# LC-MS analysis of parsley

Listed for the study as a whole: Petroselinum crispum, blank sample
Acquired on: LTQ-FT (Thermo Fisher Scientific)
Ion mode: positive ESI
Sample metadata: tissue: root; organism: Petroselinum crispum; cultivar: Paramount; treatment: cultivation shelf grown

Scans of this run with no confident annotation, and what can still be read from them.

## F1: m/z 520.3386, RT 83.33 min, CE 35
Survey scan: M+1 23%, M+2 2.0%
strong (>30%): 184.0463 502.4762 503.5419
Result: Ion formula probably C26H51NO7P+. A better scan would help confirm this. Some main peaks are unassigned, so the spectrum may be mixed.

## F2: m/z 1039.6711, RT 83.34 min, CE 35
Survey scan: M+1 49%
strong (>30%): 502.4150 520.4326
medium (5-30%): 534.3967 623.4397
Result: Ion formula probably C52H101N2O14P2+. This ion alone may not settle the call. Some main peaks are unassigned, so the spectrum may be mixed.

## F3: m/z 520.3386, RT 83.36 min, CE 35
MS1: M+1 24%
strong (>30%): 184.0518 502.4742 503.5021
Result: Ion formula probably C26H51NO7P+. A better scan would help confirm this. Some main peaks are unassigned, so the spectrum may be mixed.

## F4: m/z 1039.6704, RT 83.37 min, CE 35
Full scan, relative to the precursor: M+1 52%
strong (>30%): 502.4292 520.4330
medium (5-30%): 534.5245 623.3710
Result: Ion formula probably C52H101N2O14P2+. This ion alone may not settle the call. Some main peaks are unassigned, so the spectrum may be mixed.

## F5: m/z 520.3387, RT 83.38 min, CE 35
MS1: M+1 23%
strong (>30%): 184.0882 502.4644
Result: Ion formula probably C26H51NO7P+. A better scan would help confirm this. Some main peaks are unassigned, so the spectrum may be mixed.

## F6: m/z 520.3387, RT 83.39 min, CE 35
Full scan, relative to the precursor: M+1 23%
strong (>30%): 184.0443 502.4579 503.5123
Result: Ion formula probably C26H51NO7P+. A better scan would help confirm this. Some main peaks are unassigned, so the spectrum may be mixed.

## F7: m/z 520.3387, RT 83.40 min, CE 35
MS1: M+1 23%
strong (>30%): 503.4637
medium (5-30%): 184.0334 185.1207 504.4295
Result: Ion formula probably C26H51NO7P+. A better scan would help confirm this. Some main peaks are unassigned, so the spectrum may be mixed.

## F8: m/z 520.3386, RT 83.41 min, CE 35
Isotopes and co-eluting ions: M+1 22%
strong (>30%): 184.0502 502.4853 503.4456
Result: Ion formula probably C26H51NO7P+. A better scan would help confirm this. Some main peaks are unassigned, so the spectrum may be mixed.

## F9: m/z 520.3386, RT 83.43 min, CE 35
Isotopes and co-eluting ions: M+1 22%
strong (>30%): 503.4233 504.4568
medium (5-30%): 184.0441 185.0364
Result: Ion formula probably C26H51NO7P+. A better scan would help confirm this. Some main peaks are unassigned, so the spectrum may be mixed.

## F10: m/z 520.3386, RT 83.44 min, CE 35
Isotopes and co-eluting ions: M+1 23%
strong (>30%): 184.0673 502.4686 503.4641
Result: Ion formula probably C26H51NO7P+. Some main peaks are unassigned, so the spectrum may be mixed.

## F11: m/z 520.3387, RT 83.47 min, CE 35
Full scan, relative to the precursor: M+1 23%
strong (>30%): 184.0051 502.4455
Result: Ion formula probably C26H51NO7P+. A better scan would help confirm this. Some main peaks are unassigned, so the spectrum may be mixed.

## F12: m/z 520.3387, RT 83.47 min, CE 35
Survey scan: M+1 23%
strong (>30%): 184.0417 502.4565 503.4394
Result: Ion formula probably C26H51NO7P+. A better scan would help confirm this. Some main peaks are unassigned, so the spectrum may be mixed.

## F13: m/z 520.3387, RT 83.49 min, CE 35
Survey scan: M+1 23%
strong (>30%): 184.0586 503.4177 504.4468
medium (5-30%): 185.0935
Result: Ion formula probably C26H51NO7P+. A better scan would help confirm this. Some main peaks are unassigned, so the spectrum may be mixed.

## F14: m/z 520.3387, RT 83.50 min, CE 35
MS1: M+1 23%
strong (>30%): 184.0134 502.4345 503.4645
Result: Ion formula probably C26H51NO7P+. A better scan would help confirm this. Some main peaks are unassigned, so the spectrum may be mixed.

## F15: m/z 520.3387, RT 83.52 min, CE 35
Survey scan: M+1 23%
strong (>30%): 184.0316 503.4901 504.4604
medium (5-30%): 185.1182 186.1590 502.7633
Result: Ion formula probably C26H51NO7P+. A better scan would help confirm this. Some main peaks are unassigned, so the spectrum may be mixed.

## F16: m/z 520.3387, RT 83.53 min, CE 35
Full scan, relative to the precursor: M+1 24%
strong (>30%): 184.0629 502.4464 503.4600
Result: Ion formula probably C26H51NO7P+. A better scan would help confirm this. Some main peaks are unassigned, so the spectrum may be mixed.
